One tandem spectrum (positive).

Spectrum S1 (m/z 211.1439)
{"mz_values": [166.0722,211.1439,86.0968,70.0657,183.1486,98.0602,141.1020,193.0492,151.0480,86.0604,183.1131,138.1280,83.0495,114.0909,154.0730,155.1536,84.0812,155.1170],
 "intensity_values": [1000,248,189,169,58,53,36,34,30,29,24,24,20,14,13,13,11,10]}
Ion formula C11H19N2O2+; adduct and structure open. It comes off at 0.4 min.

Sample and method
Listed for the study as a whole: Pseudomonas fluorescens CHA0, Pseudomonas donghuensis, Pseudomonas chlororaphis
Mass spectrometer: Q Exactive HF
Preparation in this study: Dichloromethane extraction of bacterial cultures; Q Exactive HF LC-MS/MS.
Extract: dichloromethane
Study: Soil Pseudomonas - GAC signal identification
